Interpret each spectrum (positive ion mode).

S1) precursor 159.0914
(142.065,155) = C10H8N+ (loss of NH3)
(132.080,999) = C9H10N+ (loss of HCN)
(130.065,129) = C9H8N+ (loss of CH3N)
(54.069,32)
(54.037,31)
(54.034,38)
(54.021,34)
(54.018,45)
(54.013,50)
(54.006,42)
(54.003,36)
(54.000,42)
(53.995,33)
(53.992,36)
Annotation: Ion C10H11N2+, likely [M+H]+ of C10H10N2; structure open. A better scan would help confirm this. (p = 0.84). RT = 3.7 min

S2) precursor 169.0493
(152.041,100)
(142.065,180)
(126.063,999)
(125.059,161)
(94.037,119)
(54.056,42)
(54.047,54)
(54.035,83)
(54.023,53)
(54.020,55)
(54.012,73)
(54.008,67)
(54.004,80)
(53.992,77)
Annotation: Ion C8H9O4+, likely [M+H]+ of C8H8O4; structure open. Much of the strong signal is not assigned to this ion. RT = 3.8 min

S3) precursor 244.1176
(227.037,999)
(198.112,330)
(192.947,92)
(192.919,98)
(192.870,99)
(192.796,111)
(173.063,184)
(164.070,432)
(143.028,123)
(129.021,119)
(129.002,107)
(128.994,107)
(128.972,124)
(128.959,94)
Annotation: Ion formula probably C11H18NO5+. Much of the strong signal is not assigned to this ion. RT = 3.9 min

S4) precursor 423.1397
(406.112,246) = C19H20NO9+ (loss of NH3)
(405.131,145)
(343.168,124)
(341.361,314)
(341.325,180)
(341.217,115)
(288.071,999) = C11H14NO8+ (loss of C8H9NO)
(265.119,187) = C13H17N2O4+ (loss of C6H6O5)
(247.107,515) = C13H15N2O3+ (loss of C6H8O6)
(192.881,125)
(192.773,143)
(129.064,118)
(129.019,145) = C5H5O4+
(128.994,111)
Annotation: Ion formula probably C19H23N2O9+. (p = 0.54). RT = 4.4 min

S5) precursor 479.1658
(474.928,46)
(467.087,102)
(467.029,67)
(341.351,208)
(303.133,174) = C16H19N2O4+ (loss of C6H8O6)
(285.123,999) = C16H17N2O3+ (loss of C6H10O7)
(195.091,113) = C13H11N2+
(192.942,45)
(192.861,56)
(192.838,56)
(143.030,65)
(129.098,49)
(129.062,57)
(129.026,48)
Annotation: Ion formula probably C22H27N2O10+. (p = 0.87). RT = 4.5 min

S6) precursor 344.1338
(341.373,247)
(318.685,66)
(309.097,110) = C15H17O7+ (loss of H2O + NH3)
(192.922,64)
(192.843,70)
(192.787,89)
(191.768,80)
(180.086,130) = C6H14NO5+ (loss of C9H8O3)
(165.054,999) = C9H9O3+ (loss of C6H13NO5)
(147.044,887) = C9H7O2+ (loss of C6H15NO6)
(143.034,91)
(129.072,64)
(129.060,63)
(129.021,80)
Annotation: Ion C15H22NO8+, likely [M+NH4]+ of C15H18O8; structure open. (p = 0.80). RT = 4.6 min.
Possible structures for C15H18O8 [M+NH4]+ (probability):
0.13 Coumaroyl Hexoside, O=C(C=Cc1ccc(O)cc1)OC1OC(CO)C(O)C(O)C1O
0.04 O=C(C=Cc1ccccc1O)OC1OC(CO)C(O)C(O)C1O
0.04 O=C(O)C=Cc1ccc(OC2OC(CO)C(O)C(O)C2O)cc1
0.79 other

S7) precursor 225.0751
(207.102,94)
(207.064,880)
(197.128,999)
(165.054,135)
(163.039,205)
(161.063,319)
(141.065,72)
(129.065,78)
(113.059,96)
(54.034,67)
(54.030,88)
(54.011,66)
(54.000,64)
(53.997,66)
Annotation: Ion formula probably C11H13O5+. Much of the strong signal is not assigned to this ion. RT = 4.7 min

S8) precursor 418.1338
(401.107,224) = C17H21O11+ (loss of NH3)
(383.097,96) = C17H19O10+ (loss of H2O + NH3)
(374.084,149) = C15H18O11+•
(346.083,45)
(341.354,85)
(330.094,999) = C14H18O9+•
(262.736,24)
(225.075,400) = C11H13O5+ (loss of C6H11NO6)
(192.920,29)
(192.832,21)
(192.767,24)
(191.769,26)
(143.034,28)
(129.046,28)
Annotation: Ion C17H24NO11+, likely [M+NH4]+ of C17H20O11; structure open. (p = 0.82). RT = 4.7 min

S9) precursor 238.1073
(220.096,999) = C12H14NO3+ (loss of H2O)
(202.086,94) = C12H12NO2+ (loss of 2 H2O)
(192.797,46)
(192.776,52)
(192.102,200) = C11H14NO2+ (loss of CH2O2)
(143.032,68)
(129.053,40)
(129.022,40)
(128.989,49)
(128.972,39)
(128.948,51)
(120.065,691) = C4H10NO3+ (loss of C8H6O)
(102.055,287) = C4H8NO2+ (loss of C8H8O2)
(74.060,87) = C3H8NO+ (loss of C9H8O3)
Annotation: Ion C12H16NO4+, likely [M+H]+ of C12H15NO4; structure open. (p = 0.79). RT = 5.5 min

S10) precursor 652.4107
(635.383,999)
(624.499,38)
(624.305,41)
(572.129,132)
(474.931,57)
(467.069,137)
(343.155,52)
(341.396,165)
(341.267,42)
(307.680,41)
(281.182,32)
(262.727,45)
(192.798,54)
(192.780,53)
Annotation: Precursor loses NH3 to 635.383. Formula candidates: C41H54N3O4+ (score 0.31, explains 30%). RT = 6.0 min

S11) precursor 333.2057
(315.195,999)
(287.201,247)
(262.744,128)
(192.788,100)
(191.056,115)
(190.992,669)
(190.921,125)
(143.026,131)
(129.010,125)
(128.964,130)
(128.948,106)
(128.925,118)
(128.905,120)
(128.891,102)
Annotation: [M+H]+ of C20H28O4; best candidate, uncertain: Marrubiin, CC1CC2OC(=O)C3(C)CCCC(C)(C23)C1(O)CCc1ccoc1. Much of the strong signal is not assigned to this ion. RT = 6.3 min

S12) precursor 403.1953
(385.185,709) = C19H29O8+ (loss of H2O)
(348.923,114)
(343.168,164)
(341.329,531)
(318.354,112)
(262.738,133)
(227.164,280) = C13H23O3+ (loss of C6H8O6)
(209.153,999) = C13H21O2+ (loss of C6H10O7)
(192.820,147)
(191.143,874) = C13H19O+
(173.132,423) = C13H17+
(143.029,182)
(129.013,122)
(128.959,158)
Annotation: Ion C19H31O9+, likely [M+H]+ of C19H30O9; structure open. (p = 0.74). RT = 6.3 min

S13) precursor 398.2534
(343.165,150)
(341.393,470)
(341.356,180)
(262.737,149)
(219.138,689) = C14H19O2+ (loss of C7H17NO4)
(201.127,999) = C14H17O+ (loss of C7H19NO5)
(192.812,163)
(192.792,145)
(183.116,281) = C14H15+
(173.132,932) = C13H17+
(143.032,155)
(129.014,168)
(128.975,182)
(128.956,143)
Annotation: Ion C21H36NO6+, likely [M+NH4]+ of C21H32O6; structure open. (p = 0.71). RT = 7.2 min

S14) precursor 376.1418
(359.115,999) = C19H20ClN2O3+ (loss of NH3)
(343.174,88)
(341.409,369)
(341.104,155) = C19H18ClN2O2+ (loss of H2O + NH3)
(262.744,113)
(261.147,79) = C16H21O3+ (loss of C3H2ClN3)
(192.811,104)
(192.783,80)
(191.772,111)
(143.038,90)
(128.955,121)
(128.936,102)
(128.927,89)
(128.910,77)
Annotation: Ion formula probably C19H23ClN3O3+. (p = 0.54). RT = 7.3 min

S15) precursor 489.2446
(467.097,113)
(343.174,45) = C17H27O7+ (loss of C8H11NaO)
(313.213,999) = C19H30NaO2+ (loss of C6H8O6)
(307.685,45)
(262.745,45)
(199.021,920) = C6H8NaO6+
(192.858,47)
(191.770,54)
(162.999,52) = C6H4NaO4+
(143.035,57)
(129.139,48)
(129.060,46)
(129.031,56) = C7H6NaO+
(128.992,54)
Annotation: Ion C25H38NaO8+, likely [M+Na]+ of C25H38O8; structure open. (p = 0.82). RT = 8.7 min.
Possible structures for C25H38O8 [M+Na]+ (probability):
0.24 Androsterone glucuronide, CC12CCC3C(CCC4CC(OC5OC(C(=O)O)C(O)C(O)C5O)CCC43C)C1CCC2=O
0.76 other

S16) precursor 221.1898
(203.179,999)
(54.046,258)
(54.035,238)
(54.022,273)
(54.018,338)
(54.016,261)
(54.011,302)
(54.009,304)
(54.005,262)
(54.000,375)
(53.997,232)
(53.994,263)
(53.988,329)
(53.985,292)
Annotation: The ion is C15H25O+. Much of the strong signal is not assigned to this ion. RT = 9.0 min

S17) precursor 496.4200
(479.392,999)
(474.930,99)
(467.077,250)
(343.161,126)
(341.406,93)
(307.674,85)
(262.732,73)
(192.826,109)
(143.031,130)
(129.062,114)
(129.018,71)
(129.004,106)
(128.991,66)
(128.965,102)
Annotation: Precursor loses NH3 to 479.392. RT = 11.7 min

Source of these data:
Sample origin: Homo sapiens
MS platform: LTQ Orbitrap
Material: urine
Time: 24 h
Method: positive ionization, DDA, LTQ Orbitrap
Treatment: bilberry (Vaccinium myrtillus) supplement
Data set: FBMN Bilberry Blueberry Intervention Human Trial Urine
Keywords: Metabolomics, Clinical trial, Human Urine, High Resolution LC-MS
